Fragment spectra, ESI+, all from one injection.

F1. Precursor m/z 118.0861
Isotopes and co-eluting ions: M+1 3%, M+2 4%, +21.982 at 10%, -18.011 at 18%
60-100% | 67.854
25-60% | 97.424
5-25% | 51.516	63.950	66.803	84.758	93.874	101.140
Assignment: Composition C5H12NO2+; not identified further. Some main peaks are unassigned, so the spectrum may be mixed. RT 13.7 min. Collision energy 30.

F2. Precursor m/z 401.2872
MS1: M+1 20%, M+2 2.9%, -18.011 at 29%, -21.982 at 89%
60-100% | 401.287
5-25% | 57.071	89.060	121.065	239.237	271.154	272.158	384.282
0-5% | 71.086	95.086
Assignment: Composition C20H42NaO6+; not identified further. Class: Organooxygen compounds. This ion alone may not settle the call. RT 13.7 min. Collision energy 30.
Assigned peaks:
- m/z 401.287 precursor
- m/z 239.237 C16H31O+
- m/z 121.065 C8H9O+
- m/z 95.086 C7H11+
- m/z 89.060 C4H9O2+
- m/z 71.086 C5H11+
- m/z 57.071 C4H9+

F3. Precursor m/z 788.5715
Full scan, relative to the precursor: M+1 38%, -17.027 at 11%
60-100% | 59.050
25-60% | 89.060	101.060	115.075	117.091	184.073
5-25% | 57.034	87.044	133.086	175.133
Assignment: Tentative composition C39H82NO14+. This ion alone may not settle the call. RT 13.7 min. Collision energy 30.
Assigned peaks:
- m/z 184.073 C9H12O4+•
- m/z 175.133 C9H19O3+
- m/z 117.091 C6H13O2+
- m/z 115.075 C6H11O2+
- m/z 101.060 C5H9O2+
- m/z 89.060 C4H9O2+
- m/z 87.044 C4H7O2+
- m/z 59.050 C3H7O+
- m/z 57.034 C3H5O+

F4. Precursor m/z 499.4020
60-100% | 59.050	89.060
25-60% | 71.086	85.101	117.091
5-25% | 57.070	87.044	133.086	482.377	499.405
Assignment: Tentatively CCCCCCCCCCCOCCOCCOCCOCCOCCOCCOCCO or a related isomer (C25H52O8, [M+NH4]+). Class: Organooxygen compounds. What was isolated is the M+1 isotope of that ion. The spectrum may be mixed. RT 13.7 min. Collision energy 30.

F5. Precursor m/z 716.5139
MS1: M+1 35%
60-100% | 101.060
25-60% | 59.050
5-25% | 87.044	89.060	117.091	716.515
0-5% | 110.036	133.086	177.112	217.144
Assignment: Ion C35H74NO13+, likely [M+NH4]+ of C35H70O13; structure open. RT 13.7 min. Collision energy 30.
Assigned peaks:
- m/z 716.515 precursor
- m/z 117.091 C6H13O2+
- m/z 101.060 C5H9O2+
- m/z 89.060 C4H9O2+
- m/z 87.044 C4H7O2+
- m/z 59.050 C3H7O+

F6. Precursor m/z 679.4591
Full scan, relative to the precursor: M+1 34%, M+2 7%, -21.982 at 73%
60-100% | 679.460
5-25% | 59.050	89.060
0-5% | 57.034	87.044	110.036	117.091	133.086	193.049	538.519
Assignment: Ion C33H68NaO12+, likely [M+Na]+ of C33H68O12; structure open. This ion alone may not settle the call. RT 13.7 min. Collision energy 30.
Assigned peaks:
- m/z 679.460 precursor
- m/z 193.049 C10H9O4+
- m/z 117.091 C6H13O2+
- m/z 110.036 C6H6O2+•
- m/z 89.060 C4H9O2+
- m/z 87.044 C4H7O2+
- m/z 59.050 C3H7O+
- m/z 57.034 C3H5O+

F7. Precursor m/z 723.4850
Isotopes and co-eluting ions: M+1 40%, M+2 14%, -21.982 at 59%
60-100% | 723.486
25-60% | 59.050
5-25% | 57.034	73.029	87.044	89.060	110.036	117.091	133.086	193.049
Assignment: Ion C35H72NaO13+, likely [M+Na]+ of C35H72O13; structure open. This ion alone may not settle the call. RT 13.7 min. Collision energy 30.
Assigned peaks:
- m/z 723.486 precursor
- m/z 193.049 C10H9O4+
- m/z 117.091 C6H13O2+
- m/z 110.036 C6H6O2+•
- m/z 89.060 C4H9O2+
- m/z 87.044 C4H7O2+
- m/z 73.029 C3H5O2+
- m/z 59.050 C3H7O+
- m/z 57.034 C3H5O+

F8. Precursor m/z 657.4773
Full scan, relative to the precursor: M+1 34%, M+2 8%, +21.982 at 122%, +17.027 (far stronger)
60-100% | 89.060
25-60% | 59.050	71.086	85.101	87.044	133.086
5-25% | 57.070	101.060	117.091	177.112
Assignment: Tentatively CCCCCCCCCCCOCCOCCOCCOCCOCCOCCOCCOCCOCCOCCOCCO or a related isomer (C33H68O12, [M+H]+). Class: Organooxygen compounds. RT 13.7 min. Collision energy 30.
Assigned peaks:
- m/z 177.112 C8H17O4+
- m/z 117.091 C6H13O2+
- m/z 101.060 C5H9O2+
- m/z 89.060 C4H9O2+
- m/z 87.044 C4H7O2+
- m/z 85.101 C6H13+
- m/z 71.086 C5H11+
- m/z 59.050 C3H7O+
- m/z 57.070 C4H9+

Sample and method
MS platform: Thermo Scientific Q Exactive Plus
MassIVE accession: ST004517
